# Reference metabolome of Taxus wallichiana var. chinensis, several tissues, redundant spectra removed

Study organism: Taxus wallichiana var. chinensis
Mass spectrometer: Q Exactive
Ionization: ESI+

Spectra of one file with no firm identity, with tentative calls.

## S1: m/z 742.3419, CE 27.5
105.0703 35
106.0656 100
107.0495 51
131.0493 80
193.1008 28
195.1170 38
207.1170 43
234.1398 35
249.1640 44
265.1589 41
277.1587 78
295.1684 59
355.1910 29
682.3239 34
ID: Low-mass fragments fit 107.0495 C7H7O+, 106.0656 C7H8N+, 105.0703 C8H9+.

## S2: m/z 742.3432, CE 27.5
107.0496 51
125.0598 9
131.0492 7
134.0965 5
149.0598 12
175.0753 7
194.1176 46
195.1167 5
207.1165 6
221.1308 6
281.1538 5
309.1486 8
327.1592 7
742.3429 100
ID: Formula candidates: C39H52NO13+, score 0.58. Assuming C39H52NO13+: peaks explained: 327.1592 C20H23O4+, 309.1486 C20H21O3+, 281.1538 C19H21O2+, 207.1165 C16H15+, 195.1167 C15H15+, 194.1176 C11H16NO2+, 175.0753 C11H11O2+, 149.0598 C9H9O2+, 131.0492 C9H7O+, 125.0598 C7H9O2+, 107.0496 C7H7O+.

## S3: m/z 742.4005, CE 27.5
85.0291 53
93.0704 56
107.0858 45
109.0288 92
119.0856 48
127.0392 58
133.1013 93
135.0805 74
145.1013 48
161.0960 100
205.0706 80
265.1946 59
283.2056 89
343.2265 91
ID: Ion formula probably C37H60NO14+. Confidence 0.60.
Annotated peaks: m/z 85.0291 C4H5O2+ | m/z 93.0704 C7H9+ | m/z 107.0858 C8H11+ | m/z 109.0288 C6H5O2+ | m/z 119.0856 C9H11+ | m/z 127.0392 C6H7O3+ | m/z 133.1013 C10H13+ | m/z 135.0805 C9H11O+ | m/z 145.1013 C11H13+ | m/z 161.0960 C11H13O+ | m/z 205.0706 C8H13O6+ | m/z 265.1946 C20H25+ | m/z 283.2056 C20H27O+ | m/z 343.2265 C22H31O3+

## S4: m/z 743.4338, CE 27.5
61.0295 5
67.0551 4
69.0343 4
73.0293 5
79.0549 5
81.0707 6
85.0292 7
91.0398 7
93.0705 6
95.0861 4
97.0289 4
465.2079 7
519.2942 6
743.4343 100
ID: Low-mass fragments fit 97.0289 C5H5O2+, 95.0861 C7H11+.

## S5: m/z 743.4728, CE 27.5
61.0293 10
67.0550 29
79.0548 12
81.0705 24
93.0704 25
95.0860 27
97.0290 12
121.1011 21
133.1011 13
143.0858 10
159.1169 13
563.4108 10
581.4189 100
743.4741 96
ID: Losses from the precursor: C6H10O5 to 581.4189, C6H12O6 to 563.4108. Low-mass fragments fit 159.1169 C12H15+, 143.0858 C11H11+, 133.1011 C10H13+, 121.1011 C9H13+, 97.0290 C5H5O2+, 95.0860 C7H11+, 93.0704 C7H9+. Formula candidates: C43H67O10+, score 0.50.

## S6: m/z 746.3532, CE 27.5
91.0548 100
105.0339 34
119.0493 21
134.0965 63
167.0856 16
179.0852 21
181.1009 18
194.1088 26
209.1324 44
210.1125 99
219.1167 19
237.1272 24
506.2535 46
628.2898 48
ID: Ion formula probably C42H52NO11+. Confidence 0.60.
Annotated peaks: m/z 91.0548 C7H7+ | m/z 105.0339 C7H5O+ | m/z 119.0493 C8H7O+ | m/z 134.0965 C9H12N+ | m/z 167.0856 C13H11+ | m/z 179.0852 C14H11+ | m/z 181.1009 C14H13+ | m/z 194.1088 C15H14+• | m/z 209.1324 C16H17+ | m/z 210.1125 C11H16NO3+ | m/z 219.1167 C17H15+ | m/z 237.1272 C17H17O+ | m/z 506.2535 C30H36NO6+ | m/z 628.2898 C37H42NO8+

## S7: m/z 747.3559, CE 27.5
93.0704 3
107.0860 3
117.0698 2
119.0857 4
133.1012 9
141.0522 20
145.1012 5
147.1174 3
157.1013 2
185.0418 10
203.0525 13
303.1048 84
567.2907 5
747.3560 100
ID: Ion formula probably C37H56NaO14+. Confidence 0.74.
Annotated peaks: m/z 119.0857 C9H11+ | m/z 133.1012 C10H13+ | m/z 141.0522 C5H10NaO3+ | m/z 145.1012 C11H13+ | m/z 185.0418 C6H10NaO5+ | m/z 203.0525 C6H12NaO6+ | m/z 303.1048 C11H20NaO8+ | m/z 747.3560 C37H56NaO14+ precursor

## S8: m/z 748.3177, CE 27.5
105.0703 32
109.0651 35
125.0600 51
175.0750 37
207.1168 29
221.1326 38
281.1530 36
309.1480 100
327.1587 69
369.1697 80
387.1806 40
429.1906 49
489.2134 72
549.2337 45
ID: Likely Kansuinine A, C=C1C(OC(C)=O)C(OC(=O)c2ccccc2)C(OC(C)=O)C(C)(C)C2OC(O)(C(C)C2=O)C2(OC(C)=O)CC(C)C(OC(C)=O)C2C1OC(C)=O or a close isomer (C37H46O15, [M+NH4]+). Confidence 0.75.
Annotated peaks: m/z 105.0703 C8H9+ | m/z 109.0651 C7H9O+ | m/z 125.0600 C7H9O2+ | m/z 175.0750 C11H11O2+ | m/z 207.1168 C16H15+ | m/z 221.1326 C17H17+ | m/z 281.1530 C19H21O2+ | m/z 309.1480 C20H21O3+ | m/z 327.1587 C20H23O4+ | m/z 369.1697 C22H25O5+ | m/z 387.1806 C22H27O6+ | m/z 429.1906 C24H29O7+ | m/z 489.2134 C26H33O9+ | m/z 549.2337 C28H37O11+
Ranked candidates for C37H46O15 [M+NH4]+: 43% Kansuinine A, C=C1C(OC(C)=O)C(OC(=O)c2ccccc2)C(OC(C)=O)C(C)(C)C2OC(O)(C(C)C2=O)C2(OC(C)=O)CC(C)C(OC(C)=O)C2C1OC(C)=O | 11% 14beta-Benzoyloxy-2-deacetylbaccatin VI, CC(=O)OC1C2=C(C)C(OC(C)=O)C(OC(=O)c3ccccc3)C(O)(C(O)C3C4(OC(C)=O)COC4CC(OC(C)=O)C3(C)C1OC(C)=O)C2(C)C | 46% not listed

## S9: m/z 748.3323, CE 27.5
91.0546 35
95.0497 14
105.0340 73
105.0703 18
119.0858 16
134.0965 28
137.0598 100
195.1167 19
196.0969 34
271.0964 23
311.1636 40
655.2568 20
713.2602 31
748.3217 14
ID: Low-mass fragments fit 137.0598 C8H9O2+, 134.0965 C9H12N+, 119.0858 C9H11+, 105.0703 C8H9+, 95.0497 C6H7O+, 91.0546 C7H7+. Possible markers: 91.0546 (benzyl or tropylium). Formula candidates: C41H50NO12+, score 0.28.

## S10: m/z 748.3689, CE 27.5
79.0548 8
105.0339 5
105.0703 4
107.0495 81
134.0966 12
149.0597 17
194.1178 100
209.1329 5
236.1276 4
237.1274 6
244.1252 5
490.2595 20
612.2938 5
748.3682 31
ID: Formula candidates: C42H54NO11+, score 0.52. If right, neutral C42H53NO11, [M+H]+. Assuming C42H54NO11+: fragments: 490.2595 C30H36NO5+, 237.1274 C17H17O+, 236.1276 C13H18NO3+, 209.1329 C16H17+, 194.1178 C11H16NO2+, 149.0597 C9H9O2+, 134.0966 C9H12N+, 107.0495 C7H7O+, 105.0703 C8H9+, 105.0339 C7H5O+, 79.0548 C6H7+.

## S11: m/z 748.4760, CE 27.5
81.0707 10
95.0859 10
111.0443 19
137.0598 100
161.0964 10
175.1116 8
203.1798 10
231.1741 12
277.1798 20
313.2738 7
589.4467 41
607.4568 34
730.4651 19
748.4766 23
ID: Ion formula probably C38H71NO11P+. Confidence 0.52.
Annotated peaks: m/z 81.0707 C6H9+ | m/z 95.0859 C7H11+ | m/z 111.0443 C6H7O2+ | m/z 137.0598 C8H9O2+ | m/z 161.0964 C11H13O+ | m/z 175.1116 C12H15O+ | m/z 203.1798 C15H23+ | m/z 231.1741 C16H23O+ | m/z 277.1798 C17H25O3+ | m/z 313.2738 C19H37O3+ | m/z 589.4467 C36H61O6+ | m/z 607.4568 C36H63O7+ | m/z 730.4651 C38H69NO10P+ | m/z 748.4766 C38H71NO11P+ precursor

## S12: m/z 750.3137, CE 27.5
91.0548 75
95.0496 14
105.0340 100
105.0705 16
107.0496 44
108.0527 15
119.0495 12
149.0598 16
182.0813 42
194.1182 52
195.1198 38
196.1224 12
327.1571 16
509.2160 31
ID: [M+H]+ of C40H47NO13; a weak lead is 3'-N-debenzoyltaxol, CC(=O)OC1C(=O)C2(C)C(O)CC3OCC3(OC(C)=O)C2C(OC(=O)c2ccccc2)C2(O)CC(OC(=O)C(O)C(N)c3ccccc3)C(C)=C1C2(C)C or something close to it. Likely class: Prenol lipids. Confidence 0.52.
Annotated peaks: m/z 91.0548 C7H7+ | m/z 95.0496 C6H7O+ | m/z 105.0340 C7H5O+ | m/z 105.0705 C8H9+ | m/z 107.0496 C7H7O+ | m/z 119.0495 C8H7O+ | m/z 149.0598 C9H9O2+ | m/z 182.0813 C9H12NO3+ | m/z 194.1182 C11H16NO2+ | m/z 509.2160 C29H33O8+
Ranked candidates for C40H47NO13 [M+H]+: 12% 3'-N-debenzoyltaxol, CC(=O)OC1C(=O)C2(C)C(O)CC3OCC3(OC(C)=O)C2C(OC(=O)c2ccccc2)C2(O)CC(OC(=O)C(O)C(N)c3ccccc3)C(C)=C1C2(C)C | 88% not listed

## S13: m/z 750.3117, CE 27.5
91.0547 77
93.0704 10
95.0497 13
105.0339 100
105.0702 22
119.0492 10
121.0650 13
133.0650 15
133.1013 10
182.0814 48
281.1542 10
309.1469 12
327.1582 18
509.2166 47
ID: [M+H]+ of C40H47NO13; a weak lead is 3'-N-debenzoyltaxol, CC(=O)OC1C(=O)C2(C)C(O)CC3OCC3(OC(C)=O)C2C(OC(=O)c2ccccc2)C2(O)CC(OC(=O)C(O)C(N)c3ccccc3)C(C)=C1C2(C)C or something close to it. Likely class: Prenol lipids. Confidence 0.52.
Annotated peaks: m/z 91.0547 C7H7+ | m/z 93.0704 C7H9+ | m/z 95.0497 C6H7O+ | m/z 105.0339 C7H5O+ | m/z 105.0702 C8H9+ | m/z 119.0492 C8H7O+ | m/z 121.0650 C8H9O+ | m/z 133.0650 C9H9O+ | m/z 133.1013 C10H13+ | m/z 182.0814 C9H12NO3+ | m/z 281.1542 C19H21O2+ | m/z 509.2166 C29H33O8+
Ranked candidates for C40H47NO13 [M+H]+: 12% 3'-N-debenzoyltaxol, CC(=O)OC1C(=O)C2(C)C(O)CC3OCC3(OC(C)=O)C2C(OC(=O)c2ccccc2)C2(O)CC(OC(=O)C(O)C(N)c3ccccc3)C(C)=C1C2(C)C | 88% not listed

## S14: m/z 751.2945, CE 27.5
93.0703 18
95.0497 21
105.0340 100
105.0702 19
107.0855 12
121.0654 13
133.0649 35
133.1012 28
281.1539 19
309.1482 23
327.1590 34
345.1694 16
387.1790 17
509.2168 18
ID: Low-mass fragments fit 133.1012 C10H13+, 121.0654 C8H9O+, 107.0855 C8H11+, 105.0702 C8H9+, 93.0703 C7H9+. Formula candidates: C38H48NaO14+, score 0.19.

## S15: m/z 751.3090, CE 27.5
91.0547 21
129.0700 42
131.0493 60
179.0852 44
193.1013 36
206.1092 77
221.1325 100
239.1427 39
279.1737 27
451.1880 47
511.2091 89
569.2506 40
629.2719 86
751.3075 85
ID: Low-mass fragments fit 129.0700 C10H9+, 91.0547 C7H7+. Possible markers: 91.0547 (benzyl or tropylium). Formula candidates: C40H51N2O8S2+, score 0.39; C42H48NaO11+, score 0.27; C27H51N4O20+, score 0.17.

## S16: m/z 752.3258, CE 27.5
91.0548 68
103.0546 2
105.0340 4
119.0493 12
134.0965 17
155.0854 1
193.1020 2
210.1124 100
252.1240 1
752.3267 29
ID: Low-mass fragments fit 134.0965 C9H12N+, 91.0548 C7H7+. Possible markers: 91.0548 (benzyl or tropylium).

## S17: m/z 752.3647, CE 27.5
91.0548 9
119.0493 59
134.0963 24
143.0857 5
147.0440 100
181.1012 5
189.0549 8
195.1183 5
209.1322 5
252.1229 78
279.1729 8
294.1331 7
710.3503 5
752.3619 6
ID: Low-mass fragments fit 143.0857 C11H11+, 134.0963 C9H12N+, 91.0548 C7H7+. Formula candidates: C41H54NO12+, score 0.47.

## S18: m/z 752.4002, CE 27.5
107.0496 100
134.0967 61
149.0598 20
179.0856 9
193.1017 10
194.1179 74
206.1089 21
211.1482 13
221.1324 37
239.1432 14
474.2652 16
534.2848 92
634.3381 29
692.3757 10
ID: Formula candidates: C42H58NO11+, score 0.55. If right, neutral C42H57NO11, [M+H]+. Assuming C42H58NO11+: main product ions: 634.3381 C37H48NO8+, 534.2848 C32H40NO6+, 474.2652 C30H36NO4+, 239.1432 C17H19O+, 221.1324 C17H17+, 211.1482 C16H19+, 194.1179 C11H16NO2+, 193.1017 C15H13+, 179.0856 C14H11+, 149.0598 C9H9O2+, 134.0967 C9H12N+, 107.0496 C7H7O+.

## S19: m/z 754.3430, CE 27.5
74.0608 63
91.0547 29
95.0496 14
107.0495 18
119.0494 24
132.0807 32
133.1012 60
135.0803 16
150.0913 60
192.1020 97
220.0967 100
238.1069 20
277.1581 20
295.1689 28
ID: Ion formula probably C40H52NO13+. Confidence 0.63.
Annotated peaks: m/z 74.0608 C3H8NO+ | m/z 91.0547 C7H7+ | m/z 95.0496 C6H7O+ | m/z 107.0495 C7H7O+ | m/z 119.0494 C8H7O+ | m/z 132.0807 C9H10N+ | m/z 133.1012 C10H13+ | m/z 135.0803 C9H11O+ | m/z 150.0913 C9H12NO+ | m/z 192.1020 C11H14NO2+ | m/z 220.0967 C12H14NO3+ | m/z 238.1069 C12H16NO4+ | m/z 277.1581 C20H21O+ | m/z 295.1689 C20H23O2+

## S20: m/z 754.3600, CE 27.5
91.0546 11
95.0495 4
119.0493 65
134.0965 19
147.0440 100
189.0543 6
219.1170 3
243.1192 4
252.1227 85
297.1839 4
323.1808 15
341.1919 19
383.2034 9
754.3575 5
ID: Ion formula probably C44H52NO10+. Confidence 0.65.
Annotated peaks: m/z 91.0546 C7H7+ | m/z 95.0495 C6H7O+ | m/z 119.0493 C8H7O+ | m/z 134.0965 C9H12N+ | m/z 147.0440 C9H7O2+ | m/z 189.0543 C11H9O3+ | m/z 252.1227 C13H18NO4+ | m/z 754.3575 C44H52NO10+ precursor

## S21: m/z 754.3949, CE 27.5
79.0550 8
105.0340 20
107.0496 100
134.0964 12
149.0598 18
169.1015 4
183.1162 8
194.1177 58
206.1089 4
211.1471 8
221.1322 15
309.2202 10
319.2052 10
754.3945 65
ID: Low-mass fragments fit 134.0964 C9H12N+, 107.0496 C7H7O+.

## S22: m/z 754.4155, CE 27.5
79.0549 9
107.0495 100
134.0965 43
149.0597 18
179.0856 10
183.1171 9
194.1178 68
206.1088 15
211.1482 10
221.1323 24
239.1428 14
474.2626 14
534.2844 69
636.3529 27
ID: Low-mass fragments fit 134.0965 C9H12N+, 107.0495 C7H7O+. Formula candidates: C42H60NO11+, score 0.34.

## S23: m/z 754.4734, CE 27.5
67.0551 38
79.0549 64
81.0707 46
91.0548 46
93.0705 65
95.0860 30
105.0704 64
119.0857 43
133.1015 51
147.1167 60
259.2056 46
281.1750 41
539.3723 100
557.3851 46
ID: Low-mass fragments fit 147.1167 C11H15+, 133.1015 C10H13+, 119.0857 C9H11+, 105.0704 C8H9+, 95.0860 C7H11+, 91.0548 C7H7+. Possible markers: 91.0548 (benzyl or tropylium).

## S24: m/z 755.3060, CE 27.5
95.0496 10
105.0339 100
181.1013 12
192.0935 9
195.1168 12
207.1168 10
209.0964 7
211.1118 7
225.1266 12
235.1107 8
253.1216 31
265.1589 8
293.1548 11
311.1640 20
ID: Low-mass fragments fit 95.0496 C6H7O+.

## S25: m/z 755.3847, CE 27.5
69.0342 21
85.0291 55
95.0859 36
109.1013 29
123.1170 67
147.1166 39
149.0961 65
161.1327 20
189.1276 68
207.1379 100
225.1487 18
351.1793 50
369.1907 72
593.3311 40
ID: Losses from the precursor: C6H10O5 to 593.3311. Low-mass fragments fit 161.1327 C12H17+, 149.0961 C10H13O+, 147.1166 C11H15+, 123.1170 C9H15+, 109.1013 C8H13+, 95.0859 C7H11+.

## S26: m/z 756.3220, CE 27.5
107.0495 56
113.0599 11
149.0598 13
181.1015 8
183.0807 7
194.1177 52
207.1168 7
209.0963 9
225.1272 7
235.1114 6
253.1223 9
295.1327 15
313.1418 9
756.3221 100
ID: C39H50NO14+; most likely C39H49NO14 as [M+H]+. No structure assigned. Confidence 0.85.
Annotated peaks: m/z 107.0495 C7H7O+ | m/z 113.0599 C6H9O2+ | m/z 149.0598 C9H9O2+ | m/z 181.1015 C14H13+ | m/z 183.0807 C13H11O+ | m/z 194.1177 C11H16NO2+ | m/z 207.1168 C16H15+ | m/z 209.0963 C15H13O+ | m/z 225.1272 C16H17O+ | m/z 235.1114 C17H15O+ | m/z 253.1223 C17H17O2+ | m/z 295.1327 C19H19O3+ | m/z 756.3221 C39H50NO14+ precursor

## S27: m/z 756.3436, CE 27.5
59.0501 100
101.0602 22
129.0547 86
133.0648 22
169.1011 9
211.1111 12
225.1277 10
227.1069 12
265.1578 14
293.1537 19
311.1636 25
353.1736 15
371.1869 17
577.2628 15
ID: Ion formula probably C36H54NO16+. Confidence 0.58.
Annotated peaks: m/z 59.0501 C3H7O+ | m/z 101.0602 C5H9O2+ | m/z 129.0547 C6H9O3+ | m/z 133.0648 C9H9O+ | m/z 169.1011 C13H13+ | m/z 211.1111 C15H15O+ | m/z 225.1277 C16H17O+ | m/z 227.1069 C15H15O2+ | m/z 293.1537 C20H21O2+ | m/z 311.1636 C20H23O3+

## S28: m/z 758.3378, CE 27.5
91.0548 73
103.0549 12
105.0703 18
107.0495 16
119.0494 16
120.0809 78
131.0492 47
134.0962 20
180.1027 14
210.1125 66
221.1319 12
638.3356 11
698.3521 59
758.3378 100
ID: Low-mass fragments fit 134.0962 C9H12N+, 120.0809 C8H10N+, 107.0495 C7H7O+, 105.0703 C8H9+, 91.0548 C7H7+. Possible markers: 120.0809 (phenylalanine immonium), 91.0548 (benzyl or tropylium).

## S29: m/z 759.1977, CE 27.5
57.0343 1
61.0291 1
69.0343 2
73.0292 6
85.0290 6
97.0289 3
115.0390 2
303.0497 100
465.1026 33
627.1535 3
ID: [M+H]+ of C32H38O21; a weak lead is O=c1c(OC2OC(CO)C(O)C(O)C2OC2OCC(O)C(O)C2O)c(-c2ccc(O)c(O)c2)oc2cc(OC3OC(CO)C(O)C(O)C3O)cc(O)c12 or something close to it. Likely class: Flavonoids. Confidence 0.53.
Annotated peaks: m/z 73.0292 C3H5O2+ | m/z 85.0290 C4H5O2+ | m/z 303.0497 C15H11O7+ | m/z 465.1026 C21H21O12+
Ranked candidates for C32H38O21 [M+H]+: 7% O=c1c(OC2OC(CO)C(O)C(O)C2OC2OCC(O)C(OC3OC(CO)C(O)C(O)C3O)C2O)c(-c2ccc(O)c(O)c2)oc2cc(O)cc(O)c12 | 4% O=c1c(OC2OC(CO)C(O)C(O)C2OC2OCC(O)C(O)C2O)c(-c2ccc(O)c(O)c2)oc2cc(OC3OC(CO)C(O)C(O)C3O)cc(O)c12 | 89% not listed
